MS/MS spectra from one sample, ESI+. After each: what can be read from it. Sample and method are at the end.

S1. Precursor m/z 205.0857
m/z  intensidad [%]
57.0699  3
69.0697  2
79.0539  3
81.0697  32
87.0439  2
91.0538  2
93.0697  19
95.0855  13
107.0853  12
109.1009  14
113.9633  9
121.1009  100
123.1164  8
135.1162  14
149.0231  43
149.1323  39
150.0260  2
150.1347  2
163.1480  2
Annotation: Neutral losses: C4H8 to 149.0231. [M+H-H2O]+ of C12H14O4; best candidate, uncertain: Monobutyl phthalate, CCCCOC(=O)c1ccccc1C(=O)O. Likely class: Benzene and substituted derivatives. Estimated probability 0.54. Elutes at 11.3 min.
Candidates for C12H14O4 [M+H-H2O]+, with the chance of each: Monobutyl phthalate, CCCCOC(=O)c1ccccc1C(=O)O (0.54); not listed (0.46)

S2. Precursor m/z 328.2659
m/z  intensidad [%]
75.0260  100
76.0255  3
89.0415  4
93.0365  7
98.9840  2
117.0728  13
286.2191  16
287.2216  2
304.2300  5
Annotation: Neutral losses: C3H6 to 286.2191. Formula candidates: C19H38NOS+ (71% of fragment height). The first would be C19H37NOS as [M+H]+. Elutes at 11.2 min.

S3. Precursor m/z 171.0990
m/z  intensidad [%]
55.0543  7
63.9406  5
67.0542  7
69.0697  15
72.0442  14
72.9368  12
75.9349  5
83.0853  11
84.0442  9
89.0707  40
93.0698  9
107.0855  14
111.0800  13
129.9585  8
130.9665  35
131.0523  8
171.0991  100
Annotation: Composition C7H16NaO3+; not identified further. This ion alone may not settle the call. Elutes at 11.3 min.

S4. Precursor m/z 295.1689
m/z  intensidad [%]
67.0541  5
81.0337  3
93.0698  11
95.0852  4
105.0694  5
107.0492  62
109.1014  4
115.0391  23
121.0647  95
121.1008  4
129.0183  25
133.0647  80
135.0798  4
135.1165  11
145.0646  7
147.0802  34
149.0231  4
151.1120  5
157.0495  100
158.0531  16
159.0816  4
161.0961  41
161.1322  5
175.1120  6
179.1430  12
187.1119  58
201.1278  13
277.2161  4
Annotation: Peaks explained: 187.1119 C13H15O+, 133.0647 C9H9O+, 121.0647 C8H9O+, 107.0492 C7H7O+. Tentative composition C20H23O2+. Estimated probability 0.65. Elutes at 11.2 min.

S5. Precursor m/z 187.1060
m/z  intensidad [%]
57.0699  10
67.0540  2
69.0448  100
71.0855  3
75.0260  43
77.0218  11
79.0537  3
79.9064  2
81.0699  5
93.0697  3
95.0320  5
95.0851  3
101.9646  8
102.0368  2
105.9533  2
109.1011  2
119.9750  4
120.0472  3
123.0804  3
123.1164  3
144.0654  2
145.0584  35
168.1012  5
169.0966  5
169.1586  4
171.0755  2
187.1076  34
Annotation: Neutral losses: C3H6 to 145.0584. Fragments with one fitting formula: 69.0448 C3H5N2+, 57.0699 C4H9+. Elutes at 11.2 min.

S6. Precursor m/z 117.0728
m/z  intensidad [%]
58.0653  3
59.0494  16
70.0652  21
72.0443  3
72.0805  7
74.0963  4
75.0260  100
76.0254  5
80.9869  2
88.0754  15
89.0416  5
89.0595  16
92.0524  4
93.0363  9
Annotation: Neutral losses: C3H6 to 75.0260. Elutes at 11.2 min.

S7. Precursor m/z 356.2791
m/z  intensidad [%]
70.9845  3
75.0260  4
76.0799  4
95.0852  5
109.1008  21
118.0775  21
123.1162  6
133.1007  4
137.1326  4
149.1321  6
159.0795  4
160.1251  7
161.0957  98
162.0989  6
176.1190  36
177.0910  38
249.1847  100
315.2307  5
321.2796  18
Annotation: Peaks explained: 177.0910 C11H13O2+, 161.0957 C11H13O+. Tentative composition C20H38NO4+. Estimated probability 0.78. Elutes at 11.4 min.

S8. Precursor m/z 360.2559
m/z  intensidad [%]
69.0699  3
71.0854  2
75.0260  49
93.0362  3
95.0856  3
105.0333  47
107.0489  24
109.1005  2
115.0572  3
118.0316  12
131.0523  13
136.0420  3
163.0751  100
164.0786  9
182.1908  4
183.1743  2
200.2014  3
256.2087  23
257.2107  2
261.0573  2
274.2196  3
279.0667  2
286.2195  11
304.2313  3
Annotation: Formula candidates: C19H38NO3S+ (93% of fragment height). The first would be C19H37NO3S as [M+H]+. Elutes at 11.2 min.

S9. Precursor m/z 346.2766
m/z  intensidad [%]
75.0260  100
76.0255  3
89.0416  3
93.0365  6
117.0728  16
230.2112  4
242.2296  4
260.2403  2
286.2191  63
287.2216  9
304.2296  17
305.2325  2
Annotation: Neutral losses: C3H6 to 304.2296. Formula candidates: C19H40NO2S+ (79% of fragment height). The first would be C19H39NO2S as [M+H]+. Elutes at 11.2 min.

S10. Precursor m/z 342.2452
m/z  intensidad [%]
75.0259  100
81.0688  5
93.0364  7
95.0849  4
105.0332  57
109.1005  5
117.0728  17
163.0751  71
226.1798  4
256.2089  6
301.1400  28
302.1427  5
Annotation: Fragments with one fitting formula: 109.1005 C8H13+. Formula candidates: C19H36NO2S+ (81% of fragment height). The first would be C19H35NO2S as [M+H]+. Elutes at 11.1 min.

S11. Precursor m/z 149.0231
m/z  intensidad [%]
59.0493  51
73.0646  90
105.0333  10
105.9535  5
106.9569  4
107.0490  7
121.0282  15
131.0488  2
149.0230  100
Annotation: Neutral losses: CO to 121.0282, CO2 to 105.0333. Composition C8H5O3+; not identified further. This scan alone may not settle the call. Elutes at 11.2 min.

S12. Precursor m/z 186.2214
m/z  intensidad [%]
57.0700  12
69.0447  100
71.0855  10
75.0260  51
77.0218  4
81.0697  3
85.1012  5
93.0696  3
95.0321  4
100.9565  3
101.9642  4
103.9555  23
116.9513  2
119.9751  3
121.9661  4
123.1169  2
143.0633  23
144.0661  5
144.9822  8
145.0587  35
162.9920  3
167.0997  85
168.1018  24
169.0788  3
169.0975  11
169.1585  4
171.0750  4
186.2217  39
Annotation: Tentative composition C12H28N+. The call may need more than this one scan. Much of the strong signal is not assigned to this ion. Elutes at 11.2 min.

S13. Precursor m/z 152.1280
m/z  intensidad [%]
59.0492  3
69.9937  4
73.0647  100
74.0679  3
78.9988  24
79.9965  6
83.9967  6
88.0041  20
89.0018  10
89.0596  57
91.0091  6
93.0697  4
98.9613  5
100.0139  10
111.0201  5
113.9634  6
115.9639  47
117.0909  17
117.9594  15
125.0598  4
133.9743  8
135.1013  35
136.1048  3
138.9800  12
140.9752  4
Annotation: Neutral losses: NH3 to 135.1013, H2O + NH3 to 117.0909. Fragments: 135.1013 C6H15O3+, 117.0909 C6H13O2+, 89.0596 C4H9O2+, 73.0647 C4H9O+. [M+NH4]+ of C6H14O3; best candidate, uncertain: 2-(2-Ethoxyethoxy)ethanol, CCOCCOCCO. Likely class: Organooxygen compounds. Estimated probability 0.67. Elutes at 11.4 min.
Candidates for C6H14O3 [M+NH4]+, with the chance of each: 2-(2-Ethoxyethoxy)ethanol, CCOCCOCCO (0.67); not listed (0.33)

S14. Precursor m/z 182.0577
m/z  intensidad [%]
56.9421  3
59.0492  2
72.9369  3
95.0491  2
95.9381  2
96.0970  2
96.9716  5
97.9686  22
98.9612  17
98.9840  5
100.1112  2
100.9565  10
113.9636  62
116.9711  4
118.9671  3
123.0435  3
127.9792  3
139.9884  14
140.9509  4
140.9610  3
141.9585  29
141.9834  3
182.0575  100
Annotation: Tentative composition C7H13KNO2+. This ion alone may not settle the call. Much of the strong signal is not assigned to this ion. Elutes at 11.4 min.

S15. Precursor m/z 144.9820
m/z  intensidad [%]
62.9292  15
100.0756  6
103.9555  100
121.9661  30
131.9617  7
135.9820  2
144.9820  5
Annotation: Likely inorganic or metal-containing ion. Estimated probability 0.80. Elutes at 11.3 min.

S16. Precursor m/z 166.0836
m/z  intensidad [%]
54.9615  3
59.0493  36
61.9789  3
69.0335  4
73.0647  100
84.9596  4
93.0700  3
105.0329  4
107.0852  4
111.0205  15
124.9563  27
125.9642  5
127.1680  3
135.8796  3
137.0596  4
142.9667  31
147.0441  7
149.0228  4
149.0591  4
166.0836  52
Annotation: Ion C7H13NNaO2+, likely [M+Na]+ of C7H13NO2; structure open. This ion alone may not settle the call. Estimated probability 0.79. Elutes at 11.2 min.

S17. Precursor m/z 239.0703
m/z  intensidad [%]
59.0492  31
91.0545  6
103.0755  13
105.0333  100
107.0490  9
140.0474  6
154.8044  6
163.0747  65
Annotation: Fragments: 107.0490 C7H7O+, 105.0333 C7H5O+, 91.0545 C7H7+. Composition C15H11O3+; not identified further. Elutes at 11.2 min.

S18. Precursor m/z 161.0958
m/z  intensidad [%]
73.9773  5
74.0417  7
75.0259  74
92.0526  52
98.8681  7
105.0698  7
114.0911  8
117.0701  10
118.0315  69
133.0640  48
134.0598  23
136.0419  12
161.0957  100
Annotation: Neutral losses: C2H4 to 133.0640. Tentative composition C11H13O+. Possibly formed in the source. Elutes at 11.2 min.

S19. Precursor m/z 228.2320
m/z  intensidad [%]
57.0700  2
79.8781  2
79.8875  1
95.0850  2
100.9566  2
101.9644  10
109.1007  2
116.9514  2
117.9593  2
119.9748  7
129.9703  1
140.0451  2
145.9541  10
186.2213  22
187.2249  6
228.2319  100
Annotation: Neutral losses: C2H2O to 186.2213. Ion C14H30NO+, likely [M+H]+ of C14H29NO; structure open. Elutes at 11.4 min.

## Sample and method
Organisms in the study include: Aspergillaceae sp., Meruliaceae sp.
MS platform: Q Exactive Plus
Material: unwetted wood shavings
Extract: 50/50 methanol/water
Project: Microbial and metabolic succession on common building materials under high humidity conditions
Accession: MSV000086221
